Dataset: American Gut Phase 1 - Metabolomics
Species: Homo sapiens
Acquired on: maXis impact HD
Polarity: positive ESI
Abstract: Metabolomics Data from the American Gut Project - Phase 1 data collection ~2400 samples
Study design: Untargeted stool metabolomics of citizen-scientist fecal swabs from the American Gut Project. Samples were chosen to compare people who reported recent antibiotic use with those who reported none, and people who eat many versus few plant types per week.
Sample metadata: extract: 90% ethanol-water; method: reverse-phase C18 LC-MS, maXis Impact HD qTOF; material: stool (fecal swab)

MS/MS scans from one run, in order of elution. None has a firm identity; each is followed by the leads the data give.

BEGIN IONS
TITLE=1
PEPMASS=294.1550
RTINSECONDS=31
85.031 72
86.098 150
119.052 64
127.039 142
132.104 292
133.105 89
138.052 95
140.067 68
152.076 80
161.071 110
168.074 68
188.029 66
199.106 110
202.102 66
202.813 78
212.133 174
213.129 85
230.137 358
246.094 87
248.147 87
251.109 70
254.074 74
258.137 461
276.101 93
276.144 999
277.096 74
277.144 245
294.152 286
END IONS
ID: C12H24NO7+; most likely C12H23NO7 as [M+H]+. No structure assigned.

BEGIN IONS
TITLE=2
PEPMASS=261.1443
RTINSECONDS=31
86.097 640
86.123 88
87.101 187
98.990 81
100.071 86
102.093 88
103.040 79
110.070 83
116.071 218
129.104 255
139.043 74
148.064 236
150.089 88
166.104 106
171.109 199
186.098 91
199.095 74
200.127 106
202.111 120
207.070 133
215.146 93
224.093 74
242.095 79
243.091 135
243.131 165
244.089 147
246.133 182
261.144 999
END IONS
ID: The ion is C11H21N2O5+. A better scan would help confirm this.

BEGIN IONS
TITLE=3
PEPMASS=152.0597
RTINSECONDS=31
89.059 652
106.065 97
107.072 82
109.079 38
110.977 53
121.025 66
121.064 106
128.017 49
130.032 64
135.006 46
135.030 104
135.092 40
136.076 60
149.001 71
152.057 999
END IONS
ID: Fragments with one fitting formula: 89.059 C4H9O2+. Commonly read as 89.059 (polyethylene glycol unit), though other structures fit.

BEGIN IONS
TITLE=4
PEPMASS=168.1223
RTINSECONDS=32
89.061 253
125.986 32
144.831 37
150.057 42
151.096 999 C6H15O4+ (NH3 lost)
END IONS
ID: Likely Triethylene glycol, OCCOCCOCCO (C6H14O4, [M+NH4]+). A better scan would help confirm this.
Ranked candidates for C6H14O4 [M+NH4]+: 0.73 Triethylene glycol, OCCOCCOCCO | 0.27 something else

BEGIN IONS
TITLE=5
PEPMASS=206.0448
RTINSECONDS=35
99.045 43
107.051 63
110.074 93
111.044 48
120.077 70
128.069 55
137.084 45
141.938 58
144.049 68
145.028 68 C9H5O2+ (CH3NO2 lost)
145.067 65
146.085 50
149.064 55
159.061 103
160.074 68
161.038 53
161.073 40
162.055 999 C9H8NO2+ (CO2 lost)
162.100 160
166.084 53
184.108 70
187.084 60
188.063 100
191.039 65
191.099 75
END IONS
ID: C10H8NO4+; most likely C10H7NO4 as [M+H]+. No structure assigned.

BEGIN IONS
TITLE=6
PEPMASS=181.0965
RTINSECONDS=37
86.097 40
97.967 113
100.077 36
113.965 59
115.007 51
118.945 48
124.013 56
128.948 28
133.052 109 C8H7NO+•
135.045 39
136.075 138 C8H10NO+ (CH3NO lost)
137.061 40
138.056 48
139.965 61
150.058 93
152.071 39 C8H10NO2+ (CH3N lost)
152.119 57
159.968 107
161.050 30
161.182 42
163.087 721 C9H11N2O+ (H2O lost)
164.080 62
165.072 104
181.098 999 C9H13N2O2+ (precursor)
END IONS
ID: Best ion formula, uncertain: C9H13N2O2+. A better scan would help confirm this.

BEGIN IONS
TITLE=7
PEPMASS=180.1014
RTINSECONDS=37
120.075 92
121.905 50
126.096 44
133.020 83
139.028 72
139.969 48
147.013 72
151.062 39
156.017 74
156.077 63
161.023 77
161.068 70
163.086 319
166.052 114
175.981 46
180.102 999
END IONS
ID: Best ion formula, uncertain: C10H14NO2+. A better scan would help confirm this.

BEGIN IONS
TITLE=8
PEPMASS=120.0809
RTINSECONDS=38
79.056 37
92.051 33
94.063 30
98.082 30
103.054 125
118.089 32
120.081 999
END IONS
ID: The ion is C8H10N+.

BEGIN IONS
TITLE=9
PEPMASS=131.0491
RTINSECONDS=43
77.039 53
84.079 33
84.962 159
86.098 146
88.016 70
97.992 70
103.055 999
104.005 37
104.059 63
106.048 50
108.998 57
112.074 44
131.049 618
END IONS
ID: Precursor loses CO to 103.055. Fragments with one fitting formula: 103.055 C8H7+, 77.039 C6H5+.

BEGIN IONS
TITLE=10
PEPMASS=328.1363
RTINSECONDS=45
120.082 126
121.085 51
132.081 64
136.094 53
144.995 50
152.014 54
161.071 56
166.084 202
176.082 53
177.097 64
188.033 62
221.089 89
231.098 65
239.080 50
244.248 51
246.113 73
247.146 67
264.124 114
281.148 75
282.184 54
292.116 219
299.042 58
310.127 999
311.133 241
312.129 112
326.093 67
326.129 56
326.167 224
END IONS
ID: Precursor loses C6H10O5 to 166.084. Formula candidates: C13H23NNaO7+ (score 0.55, explains 53%). If right, neutral C13H23NO7, [M+Na]+. If C13H23NNaO7+: fragments: 310.127 C13H21NNaO6+, 166.084 C7H13NNaO2+, 132.081 C9H10N+.

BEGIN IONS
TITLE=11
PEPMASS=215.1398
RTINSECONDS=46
86.096 146 C5H12N+
101.878 39
102.054 148 C4H8NO2+
116.070 951 C5H10NO2+ (C5H9NO lost)
124.040 29
128.016 29
128.072 51
134.074 31
143.118 33
144.063 45
146.071 39
165.055 33
166.098 40
169.063 34
171.088 38
172.086 34
173.027 47
181.049 34
184.113 30
185.958 45
188.084 31
196.097 34
197.080 31
198.071 34
198.089 40
215.139 999 C10H19N2O3+ (precursor)
END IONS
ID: C10H19N2O3+; most likely C10H18N2O3 as [M+H]+. No structure assigned. Likely class: Carboxylic acids and derivatives.

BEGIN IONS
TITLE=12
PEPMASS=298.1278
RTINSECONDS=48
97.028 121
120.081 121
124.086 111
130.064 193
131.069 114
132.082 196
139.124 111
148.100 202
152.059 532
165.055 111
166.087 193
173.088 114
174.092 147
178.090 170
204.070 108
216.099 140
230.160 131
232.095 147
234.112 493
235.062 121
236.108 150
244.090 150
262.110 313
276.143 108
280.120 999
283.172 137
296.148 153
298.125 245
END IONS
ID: Best ion formula, uncertain: C14H20NO6+. A better scan would help confirm this.

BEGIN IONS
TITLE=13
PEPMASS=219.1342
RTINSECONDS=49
110.073 46
122.957 51
123.008 53
123.066 40 C4H11O4+ (C5H8N2 lost)
130.066 53 C9H8N+ (H11NO4 lost)
132.078 42
132.102 459 C6H14NO2+ (C3H5NO2 lost)
133.107 46
137.062 82
138.992 60
140.072 66
145.069 66
157.049 77
158.089 53
166.096 82
172.093 40
173.103 55
173.129 648 C8H17N2O2+ (CH2O2 lost)
176.123 82
177.113 46
190.989 49
200.143 75
201.064 53
201.118 196
202.060 60
202.136 57
203.083 57
219.134 999 C9H19N2O4+ (precursor)
END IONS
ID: C9H19N2O4+; most likely C9H18N2O4 as [M+H]+. No structure assigned. Likely class: Carboxylic acids and derivatives.
Ranked candidates for C9H18N2O4 [M+H]+: 0.21 Serylleucine, CC(C)CC(NC(=O)C(N)CO)C(=O)O | 0.05 CC(C)CC(NC(=O)C(O)CN)C(=O)O | 0.03 Ser-Ile, CCC(C)C(NC(=O)C(N)CO)C(=O)O | 0.71 something else

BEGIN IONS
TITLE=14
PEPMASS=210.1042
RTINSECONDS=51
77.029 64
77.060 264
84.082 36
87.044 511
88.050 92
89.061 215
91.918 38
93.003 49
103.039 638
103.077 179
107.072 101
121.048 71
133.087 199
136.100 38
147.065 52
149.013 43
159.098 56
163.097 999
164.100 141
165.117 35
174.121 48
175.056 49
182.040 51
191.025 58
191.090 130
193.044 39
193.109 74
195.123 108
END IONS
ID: No confident match or formula.

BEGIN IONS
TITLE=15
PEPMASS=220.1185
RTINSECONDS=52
79.054 45 C6H7+
83.052 75
86.096 310 C5H12N+
90.054 355 C3H8NO2+
91.059 77
103.037 72
107.048 72 C7H7O+
116.033 72
116.074 72
124.076 75 C7H10NO+ (C2H8O4 lost)
126.046 77
129.137 60
132.101 412 C6H14NO2+ (C3H4O3 lost)
133.087 70
133.109 190
134.066 45
152.082 72
155.120 50
156.075 72
160.094 87
173.124 45
177.118 45
178.106 222 C7H16NO4+ (C2H2O lost)
184.094 85
201.118 57
202.111 330
204.104 60
220.118 999 C9H18NO5+ (precursor)
END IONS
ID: C9H18NO5+; most likely C9H17NO5 as [M+H]+. No structure assigned.
Ranked candidates for C9H17NO5 [M+H]+: 0.34 pantothenic acid, CC(C)(CO)C(O)C(=O)NCCC(=O)O | 0.66 something else

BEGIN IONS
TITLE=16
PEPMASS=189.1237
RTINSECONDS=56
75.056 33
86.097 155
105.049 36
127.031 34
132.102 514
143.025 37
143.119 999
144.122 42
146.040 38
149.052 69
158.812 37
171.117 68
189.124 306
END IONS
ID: The ion is C8H17N2O3+. A better scan would help confirm this.

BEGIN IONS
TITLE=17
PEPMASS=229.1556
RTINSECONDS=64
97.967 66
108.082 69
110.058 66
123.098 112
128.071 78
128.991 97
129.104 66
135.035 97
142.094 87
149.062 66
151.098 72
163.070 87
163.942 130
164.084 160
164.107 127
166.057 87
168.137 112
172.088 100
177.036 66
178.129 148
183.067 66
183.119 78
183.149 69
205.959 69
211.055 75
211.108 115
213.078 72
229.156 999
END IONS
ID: Best ion formula, uncertain: C11H21N2O3+. A better scan would help confirm this.

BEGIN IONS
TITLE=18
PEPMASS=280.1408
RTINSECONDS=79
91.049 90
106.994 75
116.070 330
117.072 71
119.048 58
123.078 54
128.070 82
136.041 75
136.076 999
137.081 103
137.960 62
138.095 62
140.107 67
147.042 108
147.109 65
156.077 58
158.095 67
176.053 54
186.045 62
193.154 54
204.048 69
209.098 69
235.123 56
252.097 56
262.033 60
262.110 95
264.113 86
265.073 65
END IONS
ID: Fragments with one fitting formula: 140.107 C8H14NO+, 136.076 C8H10NO+, 116.070 C5H10NO2+. Commonly read as 136.076 (tyrosine immonium), though other structures fit.

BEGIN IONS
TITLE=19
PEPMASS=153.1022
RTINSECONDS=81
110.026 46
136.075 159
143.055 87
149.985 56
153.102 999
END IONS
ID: C8H13N2O+; most likely C8H12N2O as [M+H]+. No structure assigned.
